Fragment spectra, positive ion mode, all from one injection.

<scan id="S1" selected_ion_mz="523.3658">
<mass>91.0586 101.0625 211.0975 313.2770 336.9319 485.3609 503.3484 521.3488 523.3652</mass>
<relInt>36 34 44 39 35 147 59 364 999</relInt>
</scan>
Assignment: Ion formula probably C28H52NaO7+. A better scan would help confirm this. Retention time: 516 s.

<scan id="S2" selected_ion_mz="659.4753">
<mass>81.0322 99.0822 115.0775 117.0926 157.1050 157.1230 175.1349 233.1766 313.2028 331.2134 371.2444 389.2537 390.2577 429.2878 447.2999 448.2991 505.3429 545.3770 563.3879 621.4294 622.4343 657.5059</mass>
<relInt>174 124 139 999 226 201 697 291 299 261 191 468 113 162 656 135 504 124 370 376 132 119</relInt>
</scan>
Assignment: Small ions: 115.0775 C6H11O2+. Retention time: 523 s.

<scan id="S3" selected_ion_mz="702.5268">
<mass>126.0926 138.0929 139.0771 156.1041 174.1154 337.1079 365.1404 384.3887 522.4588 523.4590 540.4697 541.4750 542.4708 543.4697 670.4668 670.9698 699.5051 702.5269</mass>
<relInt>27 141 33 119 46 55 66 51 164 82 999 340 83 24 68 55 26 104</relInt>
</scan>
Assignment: Mass differences fit C6H10O5 to 540.4697. Small ions: 156.1041 C8H14NO2+. Retention time: 523 s.

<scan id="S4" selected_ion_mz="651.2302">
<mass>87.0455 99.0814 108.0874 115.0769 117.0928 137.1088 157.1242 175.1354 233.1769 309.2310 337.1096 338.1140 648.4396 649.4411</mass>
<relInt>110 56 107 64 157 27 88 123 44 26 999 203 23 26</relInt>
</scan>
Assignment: Small ions: 87.0455 C4H7O2+. Retention time: 525 s.

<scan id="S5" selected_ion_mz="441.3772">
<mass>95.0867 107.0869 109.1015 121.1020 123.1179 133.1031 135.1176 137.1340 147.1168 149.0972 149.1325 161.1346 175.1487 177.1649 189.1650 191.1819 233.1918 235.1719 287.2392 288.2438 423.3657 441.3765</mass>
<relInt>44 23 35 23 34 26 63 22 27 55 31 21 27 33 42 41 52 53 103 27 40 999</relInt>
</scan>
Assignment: Tentatively 11-oxo-alpha-amyrin, CC1CCC2(C)CCC3(C)C(=CC(=O)C4C5(C)CCC(O)C(C)(C)C5CCC43C)C2C1C (C30H48O2, [M+H]+). Class: Prenol lipids. A better scan would help confirm this. Retention time: 534 s.
Peaks: 441.3765: C30H49O2+ precursor; 423.3657: C30H47O+ (H2O lost); 287.2392: C20H31O+; 235.1719: C15H23O2+; 233.1918: C16H25O+; 191.1819: C14H23+; 189.1650: C14H21+; 177.1649: C13H21+; 175.1487: C13H19+; 161.1346: C12H17+; 149.1325: C11H17+; 149.0972: C10H13O+; 147.1168: C11H15+; 137.1340: C10H17+; 135.1176: C10H15+; 133.1031: C10H13+; 123.1179: C9H15+; 121.1020: C9H13+; 109.1015: C8H13+; 107.0869: C8H11+; 95.0867: C7H11+
Candidates for C30H48O2 [M+H]+, with the chance of each: 0.68 11-oxo-alpha-amyrin, CC1CCC2(C)CCC3(C)C(=CC(=O)C4C5(C)CCC(O)C(C)(C)C5CCC43C)C2C1C; 0.14 11-oxo-beta-amyrin, CC1(C)CCC2(C)CCC3(C)C(=CC(=O)C4C5(C)CCC(O)C(C)(C)C5CCC43C)C2C1; 0.18 something else

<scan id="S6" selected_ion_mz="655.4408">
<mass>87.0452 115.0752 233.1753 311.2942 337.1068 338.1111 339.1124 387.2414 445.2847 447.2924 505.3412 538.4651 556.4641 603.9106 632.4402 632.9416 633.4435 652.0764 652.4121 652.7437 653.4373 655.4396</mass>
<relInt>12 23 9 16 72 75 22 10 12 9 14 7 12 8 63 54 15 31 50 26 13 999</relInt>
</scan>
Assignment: Small ions: 87.0452 C4H7O2+. Retention time: 535 s.

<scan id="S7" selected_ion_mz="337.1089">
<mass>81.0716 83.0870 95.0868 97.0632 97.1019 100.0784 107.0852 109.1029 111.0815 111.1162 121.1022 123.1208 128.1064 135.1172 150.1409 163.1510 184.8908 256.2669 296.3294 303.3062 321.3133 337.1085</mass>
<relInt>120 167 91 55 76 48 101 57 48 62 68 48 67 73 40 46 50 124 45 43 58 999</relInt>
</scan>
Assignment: Small ions: 121.1022 C9H13+, 111.1162 C8H15+, 109.1029 C8H13+, 97.1019 C7H13+, 95.0868 C7H11+, 83.0870 C6H11+, 81.0716 C6H9+. Retention time: 545 s.

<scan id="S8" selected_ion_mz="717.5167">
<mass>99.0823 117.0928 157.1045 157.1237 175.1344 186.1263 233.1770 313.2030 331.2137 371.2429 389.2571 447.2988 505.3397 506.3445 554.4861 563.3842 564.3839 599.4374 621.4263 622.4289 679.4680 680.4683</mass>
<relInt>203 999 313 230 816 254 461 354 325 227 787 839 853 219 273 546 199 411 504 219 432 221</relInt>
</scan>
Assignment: Small ions: 99.0823 C6H11O+. Ranked ion formulas (unconfirmed): C39H73O11+ (87% of fragment height). Retention time: 546 s.

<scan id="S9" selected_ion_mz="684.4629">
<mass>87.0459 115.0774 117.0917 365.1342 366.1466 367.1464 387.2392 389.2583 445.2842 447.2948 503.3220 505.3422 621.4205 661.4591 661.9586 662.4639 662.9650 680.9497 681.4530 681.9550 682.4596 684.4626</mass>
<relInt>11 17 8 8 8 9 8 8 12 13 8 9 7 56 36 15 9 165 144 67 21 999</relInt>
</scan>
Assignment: Small ions: 115.0774 C6H11O2+, 87.0459 C4H7O2+. Retention time: 546 s.

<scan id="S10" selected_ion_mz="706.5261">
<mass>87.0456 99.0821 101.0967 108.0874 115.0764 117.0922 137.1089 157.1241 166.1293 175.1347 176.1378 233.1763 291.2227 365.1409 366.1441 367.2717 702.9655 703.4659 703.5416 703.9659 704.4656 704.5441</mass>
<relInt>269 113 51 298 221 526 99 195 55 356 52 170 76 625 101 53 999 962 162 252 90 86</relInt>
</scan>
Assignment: Small ions: 137.1089 C8H13N2+, 87.0456 C4H7O2+. Retention time: 546 s.

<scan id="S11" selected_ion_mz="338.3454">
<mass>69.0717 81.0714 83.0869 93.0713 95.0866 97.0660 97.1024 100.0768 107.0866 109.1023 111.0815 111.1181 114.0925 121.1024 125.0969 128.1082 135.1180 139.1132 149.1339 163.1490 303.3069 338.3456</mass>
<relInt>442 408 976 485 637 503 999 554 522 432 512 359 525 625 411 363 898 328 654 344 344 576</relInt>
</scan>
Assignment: A weak lead: FA 22:1 amide, C22H43NO, [M+H]+. Retention time: 553 s.
Peaks: 338.3456: C22H44NO+ precursor; 303.3069: C22H39+ (H2O + NH3 lost); 163.1490: C12H19+; 149.1339: C11H17+; 139.1132: C9H15O+; 135.1180: C10H15+; 128.1082: C7H14NO+; 125.0969: C8H13O+; 121.1024: C9H13+; 114.0925: C6H12NO+; 111.1181: C8H15+; 111.0815: C7H11O+; 109.1023: C8H13+; 107.0866: C8H11+; 100.0768: C5H10NO+; 97.1024: C7H13+; 97.0660: C6H9O+; 95.0866: C7H11+; 93.0713: C7H9+; 83.0869: C6H11+; 81.0714: C6H9+; 69.0717: C5H9+

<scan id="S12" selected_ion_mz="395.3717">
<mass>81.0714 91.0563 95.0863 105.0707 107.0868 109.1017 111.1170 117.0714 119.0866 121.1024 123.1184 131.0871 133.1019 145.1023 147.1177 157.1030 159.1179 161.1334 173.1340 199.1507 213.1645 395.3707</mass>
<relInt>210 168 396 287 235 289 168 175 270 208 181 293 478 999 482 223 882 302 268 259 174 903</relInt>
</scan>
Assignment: Ion formula probably C29H47+. A better scan would help confirm this. Retention time: 553 s.
Peaks: 395.3707: C29H47+ precursor; 213.1645: C16H21+; 199.1507: C15H19+; 173.1340: C13H17+; 161.1334: C12H17+; 159.1179: C12H15+; 157.1030: C12H13+; 147.1177: C11H15+; 145.1023: C11H13+; 133.1019: C10H13+; 131.0871: C10H11+; 123.1184: C9H15+; 121.1024: C9H13+; 119.0866: C9H11+; 117.0714: C9H9+; 111.1170: C8H15+; 109.1017: C8H13+; 107.0868: C8H11+; 105.0707: C8H9+; 95.0863: C7H11+; 91.0563: C7H7+; 81.0714: C6H9+
Candidates, with the chance of each: 0.15 Ikshusterol, CCC(CCC(C)C1CCC2C3C(O)C=C4CC(O)CCC4(C)C3CCC12C)C(C)C as [M+H-2H2O]+; 0.04 Stigmast-4-ene-3,6-diol, CCC(CCC(C)C1CCC2C3CC(O)C4=CC(O)CCC4(C)C3CCC12C)C(C)C as [M+H-2H2O]+; 0.03 CCC(CCC(C)C1CCC2C3C=CC4=CC=CCC4(C)C3CCC12C)C(C)C as [M+H]+; 0.78 something else

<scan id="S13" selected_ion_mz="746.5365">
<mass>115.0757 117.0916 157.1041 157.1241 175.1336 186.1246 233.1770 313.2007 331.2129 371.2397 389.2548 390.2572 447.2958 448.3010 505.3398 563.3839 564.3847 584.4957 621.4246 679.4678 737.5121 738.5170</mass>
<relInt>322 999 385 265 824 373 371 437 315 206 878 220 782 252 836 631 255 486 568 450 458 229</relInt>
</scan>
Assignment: Ranked ion formulas (unconfirmed): C40H76NO11+ (87% of fragment height). Retention time: 557 s.

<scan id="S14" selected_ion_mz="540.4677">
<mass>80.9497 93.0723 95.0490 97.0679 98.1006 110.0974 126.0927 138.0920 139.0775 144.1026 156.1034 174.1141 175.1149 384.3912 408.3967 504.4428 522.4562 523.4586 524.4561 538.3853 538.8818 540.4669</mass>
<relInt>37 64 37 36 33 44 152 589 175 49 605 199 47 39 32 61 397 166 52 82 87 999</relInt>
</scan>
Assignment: Probably Cer 32:2;O4, C32H61NO5, as [M+H]+. Retention time: 562 s.
Peaks: 540.4669: C32H62NO5+ precursor; 522.4562: C32H60NO4+ (H2O lost); 504.4428: C32H58NO3+ (2 H2O lost); 174.1141: C8H16NO3+; 156.1034: C8H14NO2+; 144.1026: C7H14NO2+; 139.0775: C8H11O2+; 138.0920: C8H12NO+; 126.0927: C7H12NO+; 110.0974: C7H12N+; 95.0490: C6H7O+

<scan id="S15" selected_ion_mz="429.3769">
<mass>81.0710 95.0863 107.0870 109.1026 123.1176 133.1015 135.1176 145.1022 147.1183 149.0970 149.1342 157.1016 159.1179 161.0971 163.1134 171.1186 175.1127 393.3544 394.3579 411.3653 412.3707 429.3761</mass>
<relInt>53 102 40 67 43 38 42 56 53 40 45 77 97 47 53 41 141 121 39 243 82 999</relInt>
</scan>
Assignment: Tentatively CCC(CCC(C)C1CCC2C3C(=O)C=C4CC(O)CCC4(C)C3CCC12C)C(C)C or a related isomer (C29H48O2, [M+H]+). Class: Steroids and steroid derivatives. Retention time: 563 s.
Peaks: 429.3761: C29H49O2+ precursor; 411.3653: C29H47O+ (H2O lost); 393.3544: C29H45+ (2 H2O lost); 175.1127: C12H15O+; 171.1186: C13H15+; 163.1134: C11H15O+; 161.0971: C11H13O+; 159.1179: C12H15+; 157.1016: C12H13+; 149.1342: C11H17+; 149.0970: C10H13O+; 147.1183: C11H15+; 145.1022: C11H13+; 135.1176: C10H15+; 133.1015: C10H13+; 123.1176: C9H15+; 109.1026: C8H13+; 107.0870: C8H11+; 95.0863: C7H11+; 81.0710: C6H9+
Candidates for C29H48O2 [M+H]+, with the chance of each: 0.20 CCC(CCC(C)C1CCC2C3C(=O)C=C4CC(O)CCC4(C)C3CCC12C)C(C)C; 0.10 6alpha-hydroxystigmast-4-en-3-one, CCC(CCC(C)C1CCC2C3CC(O)C4=CC(=O)CCC4(C)C3CCC12C)C(C)C; 0.05 CCC(CCC(C)C1CCC2C3C(C=O)=C4CC(O)CCC4(C)C3CCC12C)C(C)C; 0.65 something else

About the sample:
Instrument: maXis
Run details: dose: high; material: swab
Project: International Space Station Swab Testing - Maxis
